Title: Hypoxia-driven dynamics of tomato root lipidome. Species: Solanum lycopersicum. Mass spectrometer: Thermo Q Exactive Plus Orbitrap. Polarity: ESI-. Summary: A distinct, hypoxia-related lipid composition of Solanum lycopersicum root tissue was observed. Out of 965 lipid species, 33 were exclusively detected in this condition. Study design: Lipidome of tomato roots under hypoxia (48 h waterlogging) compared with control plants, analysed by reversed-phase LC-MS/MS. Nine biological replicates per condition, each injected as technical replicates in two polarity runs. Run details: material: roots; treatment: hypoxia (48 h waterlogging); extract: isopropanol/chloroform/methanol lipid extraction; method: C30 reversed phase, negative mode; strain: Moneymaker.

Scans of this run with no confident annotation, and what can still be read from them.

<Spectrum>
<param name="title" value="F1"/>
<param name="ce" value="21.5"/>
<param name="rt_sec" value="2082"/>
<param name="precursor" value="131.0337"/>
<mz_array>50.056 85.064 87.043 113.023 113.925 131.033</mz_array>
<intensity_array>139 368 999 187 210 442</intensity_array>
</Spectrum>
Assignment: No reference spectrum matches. Formula: undetermined. Losses from the precursor: CO2 to 87.043. The spectrum may be mixed.

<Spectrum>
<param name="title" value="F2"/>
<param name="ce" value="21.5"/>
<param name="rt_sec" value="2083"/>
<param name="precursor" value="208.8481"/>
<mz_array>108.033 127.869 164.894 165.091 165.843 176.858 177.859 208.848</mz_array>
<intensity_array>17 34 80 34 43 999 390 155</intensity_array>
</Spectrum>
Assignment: Reads as inorganic or metal-containing ion.

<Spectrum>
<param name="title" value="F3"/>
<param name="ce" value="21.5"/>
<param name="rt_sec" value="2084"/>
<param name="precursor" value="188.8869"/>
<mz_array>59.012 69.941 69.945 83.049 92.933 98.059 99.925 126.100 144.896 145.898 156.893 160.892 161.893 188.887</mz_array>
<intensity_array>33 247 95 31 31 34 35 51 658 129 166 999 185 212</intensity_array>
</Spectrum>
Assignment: Reads as inorganic or metal-containing ion.

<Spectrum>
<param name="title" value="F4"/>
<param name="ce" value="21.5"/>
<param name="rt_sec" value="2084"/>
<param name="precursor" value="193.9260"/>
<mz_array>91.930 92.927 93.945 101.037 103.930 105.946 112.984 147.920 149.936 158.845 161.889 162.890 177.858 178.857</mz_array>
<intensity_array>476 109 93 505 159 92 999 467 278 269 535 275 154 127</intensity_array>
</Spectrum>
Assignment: Reads as inorganic or metal-containing ion. The spectrum may be mixed.

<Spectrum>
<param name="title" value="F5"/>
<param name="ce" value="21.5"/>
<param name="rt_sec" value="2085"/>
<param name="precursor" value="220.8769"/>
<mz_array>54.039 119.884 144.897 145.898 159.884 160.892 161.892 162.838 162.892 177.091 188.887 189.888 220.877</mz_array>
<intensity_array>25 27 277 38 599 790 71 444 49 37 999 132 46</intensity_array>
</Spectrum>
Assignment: Reads as inorganic or metal-containing ion.

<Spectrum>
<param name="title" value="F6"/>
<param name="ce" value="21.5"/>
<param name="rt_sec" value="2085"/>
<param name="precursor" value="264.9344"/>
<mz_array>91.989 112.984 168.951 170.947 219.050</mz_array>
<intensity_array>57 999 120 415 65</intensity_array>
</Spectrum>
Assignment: Reads as inorganic or metal-containing ion.

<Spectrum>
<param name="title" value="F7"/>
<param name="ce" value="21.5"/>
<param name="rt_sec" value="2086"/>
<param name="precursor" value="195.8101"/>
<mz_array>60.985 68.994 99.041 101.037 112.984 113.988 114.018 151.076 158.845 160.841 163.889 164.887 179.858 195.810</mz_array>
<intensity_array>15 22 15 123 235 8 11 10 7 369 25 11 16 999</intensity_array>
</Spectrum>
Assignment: Reads as inorganic or metal-containing ion.

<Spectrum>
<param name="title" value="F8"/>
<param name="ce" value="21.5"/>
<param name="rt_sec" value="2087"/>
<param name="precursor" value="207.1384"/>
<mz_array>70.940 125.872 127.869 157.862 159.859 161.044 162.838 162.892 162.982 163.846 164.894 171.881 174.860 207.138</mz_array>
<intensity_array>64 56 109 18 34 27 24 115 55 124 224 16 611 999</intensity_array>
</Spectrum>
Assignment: The ion is C13H19O2-. Possibly formed in the source. The spectrum may be mixed.

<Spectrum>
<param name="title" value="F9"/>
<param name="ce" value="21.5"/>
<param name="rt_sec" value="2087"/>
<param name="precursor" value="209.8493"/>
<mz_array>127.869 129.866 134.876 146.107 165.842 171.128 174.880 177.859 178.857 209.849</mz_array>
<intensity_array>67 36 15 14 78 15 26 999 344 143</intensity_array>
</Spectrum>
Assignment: Reads as inorganic or metal-containing ion.

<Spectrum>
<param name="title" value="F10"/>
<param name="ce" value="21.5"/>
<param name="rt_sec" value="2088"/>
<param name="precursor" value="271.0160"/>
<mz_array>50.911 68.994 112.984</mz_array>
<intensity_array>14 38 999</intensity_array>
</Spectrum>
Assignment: Reads as inorganic or metal-containing ion. A better scan would help confirm this.

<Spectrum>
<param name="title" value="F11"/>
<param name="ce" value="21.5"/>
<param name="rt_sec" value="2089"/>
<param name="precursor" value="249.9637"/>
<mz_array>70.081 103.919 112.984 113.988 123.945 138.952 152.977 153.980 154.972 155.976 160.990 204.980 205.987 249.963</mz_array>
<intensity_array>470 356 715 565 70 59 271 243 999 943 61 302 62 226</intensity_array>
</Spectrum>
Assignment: Reads as inorganic or metal-containing ion. The spectrum may be mixed.

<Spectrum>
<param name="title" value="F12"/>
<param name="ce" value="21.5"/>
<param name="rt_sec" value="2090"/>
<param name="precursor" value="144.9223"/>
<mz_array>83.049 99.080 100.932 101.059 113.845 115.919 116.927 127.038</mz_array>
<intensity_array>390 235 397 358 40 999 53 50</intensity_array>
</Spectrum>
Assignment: Reads as inorganic or metal-containing ion.

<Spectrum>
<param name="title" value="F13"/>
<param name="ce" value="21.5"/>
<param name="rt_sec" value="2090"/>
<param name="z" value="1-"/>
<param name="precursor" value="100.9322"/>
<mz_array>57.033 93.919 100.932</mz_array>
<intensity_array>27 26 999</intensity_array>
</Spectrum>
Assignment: Reads as inorganic or metal-containing ion. A better scan would help confirm this.

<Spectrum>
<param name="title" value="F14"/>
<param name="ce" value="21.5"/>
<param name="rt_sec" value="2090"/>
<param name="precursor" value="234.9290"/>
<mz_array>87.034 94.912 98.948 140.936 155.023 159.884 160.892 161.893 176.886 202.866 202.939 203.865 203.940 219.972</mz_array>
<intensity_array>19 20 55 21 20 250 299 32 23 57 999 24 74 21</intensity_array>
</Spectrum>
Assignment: Reads as inorganic or metal-containing ion.

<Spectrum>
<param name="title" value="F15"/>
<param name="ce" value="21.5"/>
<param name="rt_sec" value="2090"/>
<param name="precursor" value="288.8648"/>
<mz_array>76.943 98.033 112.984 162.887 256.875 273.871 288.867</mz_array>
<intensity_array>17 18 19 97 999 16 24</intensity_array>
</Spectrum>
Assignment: Reads as inorganic or metal-containing ion. A better scan would help confirm this.

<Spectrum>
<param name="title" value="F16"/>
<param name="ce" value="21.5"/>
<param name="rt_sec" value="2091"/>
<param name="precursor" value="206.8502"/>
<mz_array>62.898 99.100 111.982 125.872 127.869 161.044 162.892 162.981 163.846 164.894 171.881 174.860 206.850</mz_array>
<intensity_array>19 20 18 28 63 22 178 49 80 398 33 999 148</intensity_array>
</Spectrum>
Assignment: Reads as inorganic or metal-containing ion. The spectrum may be mixed.

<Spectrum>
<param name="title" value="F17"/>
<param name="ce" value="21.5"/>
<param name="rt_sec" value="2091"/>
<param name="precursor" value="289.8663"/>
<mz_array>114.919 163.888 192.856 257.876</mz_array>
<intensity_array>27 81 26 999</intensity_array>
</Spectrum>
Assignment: Reads as inorganic or metal-containing ion. A better scan would help confirm this.

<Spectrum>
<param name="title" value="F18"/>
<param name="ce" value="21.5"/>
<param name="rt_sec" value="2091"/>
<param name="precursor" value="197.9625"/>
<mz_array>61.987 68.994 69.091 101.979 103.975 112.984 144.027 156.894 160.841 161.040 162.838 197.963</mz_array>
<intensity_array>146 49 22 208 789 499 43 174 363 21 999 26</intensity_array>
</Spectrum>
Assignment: Reads as inorganic or metal-containing ion. The spectrum may be mixed.

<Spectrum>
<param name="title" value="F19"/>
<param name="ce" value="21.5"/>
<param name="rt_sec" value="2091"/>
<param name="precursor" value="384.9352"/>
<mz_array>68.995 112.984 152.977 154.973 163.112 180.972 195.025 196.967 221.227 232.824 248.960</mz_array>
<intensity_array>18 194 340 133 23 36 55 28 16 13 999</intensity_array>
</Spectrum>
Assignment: Reads as inorganic or metal-containing ion.

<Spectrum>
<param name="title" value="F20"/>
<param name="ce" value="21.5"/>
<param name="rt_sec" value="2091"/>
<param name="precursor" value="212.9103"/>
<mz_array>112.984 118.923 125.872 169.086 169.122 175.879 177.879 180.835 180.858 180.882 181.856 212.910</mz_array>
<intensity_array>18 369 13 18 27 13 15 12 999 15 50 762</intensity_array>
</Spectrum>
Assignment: Reads as inorganic or metal-containing ion. The spectrum may be mixed.

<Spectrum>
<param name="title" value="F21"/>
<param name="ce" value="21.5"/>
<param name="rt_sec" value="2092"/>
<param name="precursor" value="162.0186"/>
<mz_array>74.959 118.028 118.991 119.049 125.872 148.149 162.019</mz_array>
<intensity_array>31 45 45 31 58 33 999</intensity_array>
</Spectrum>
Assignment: Reads as inorganic or metal-containing ion. A better scan would help confirm this.

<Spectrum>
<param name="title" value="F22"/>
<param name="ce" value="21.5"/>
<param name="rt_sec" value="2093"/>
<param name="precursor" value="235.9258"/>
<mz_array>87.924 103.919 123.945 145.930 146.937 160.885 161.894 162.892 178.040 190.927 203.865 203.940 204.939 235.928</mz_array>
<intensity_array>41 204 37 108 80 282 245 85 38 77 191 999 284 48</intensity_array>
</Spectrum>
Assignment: Reads as inorganic or metal-containing ion.

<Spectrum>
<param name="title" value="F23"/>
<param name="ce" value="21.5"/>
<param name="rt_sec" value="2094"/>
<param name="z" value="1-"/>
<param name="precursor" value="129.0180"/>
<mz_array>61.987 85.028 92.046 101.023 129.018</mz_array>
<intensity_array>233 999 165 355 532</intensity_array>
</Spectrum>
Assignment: Reads as inorganic or metal-containing ion. A better scan would help confirm this. The spectrum may be mixed.

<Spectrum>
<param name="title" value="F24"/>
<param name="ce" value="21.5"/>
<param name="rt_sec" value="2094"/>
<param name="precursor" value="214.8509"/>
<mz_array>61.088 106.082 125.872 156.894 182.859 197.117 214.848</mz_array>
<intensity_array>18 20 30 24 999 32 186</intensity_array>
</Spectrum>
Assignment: Reads as inorganic or metal-containing ion. A better scan would help confirm this. The spectrum may be mixed.

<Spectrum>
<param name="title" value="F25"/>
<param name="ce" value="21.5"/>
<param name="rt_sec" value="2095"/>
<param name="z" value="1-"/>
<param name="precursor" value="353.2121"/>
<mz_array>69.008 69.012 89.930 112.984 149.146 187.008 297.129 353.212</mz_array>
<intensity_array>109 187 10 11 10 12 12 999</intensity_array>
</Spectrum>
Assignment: The ion is C23H29O3-. A better scan would help confirm this.

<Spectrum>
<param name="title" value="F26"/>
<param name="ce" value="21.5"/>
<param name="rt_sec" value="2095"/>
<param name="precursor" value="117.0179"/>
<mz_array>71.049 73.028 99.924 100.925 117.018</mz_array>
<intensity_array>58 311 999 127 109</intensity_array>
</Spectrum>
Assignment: Reads as inorganic or metal-containing ion. The spectrum may be mixed.

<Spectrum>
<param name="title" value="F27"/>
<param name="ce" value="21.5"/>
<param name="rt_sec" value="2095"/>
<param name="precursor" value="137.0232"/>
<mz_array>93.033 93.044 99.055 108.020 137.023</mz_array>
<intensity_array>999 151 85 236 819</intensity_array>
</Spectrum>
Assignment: Reads as inorganic or metal-containing ion. A better scan would help confirm this.

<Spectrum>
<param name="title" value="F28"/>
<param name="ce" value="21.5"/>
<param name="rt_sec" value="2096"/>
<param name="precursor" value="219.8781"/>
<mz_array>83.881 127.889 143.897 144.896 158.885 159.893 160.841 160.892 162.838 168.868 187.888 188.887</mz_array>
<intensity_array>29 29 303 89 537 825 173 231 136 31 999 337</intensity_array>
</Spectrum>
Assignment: Reads as inorganic or metal-containing ion.

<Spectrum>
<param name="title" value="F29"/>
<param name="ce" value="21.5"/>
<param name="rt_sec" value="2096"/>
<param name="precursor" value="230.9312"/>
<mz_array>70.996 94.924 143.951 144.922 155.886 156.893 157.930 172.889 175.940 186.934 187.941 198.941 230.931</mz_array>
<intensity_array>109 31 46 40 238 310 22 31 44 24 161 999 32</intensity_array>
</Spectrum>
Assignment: Reads as inorganic or metal-containing ion.
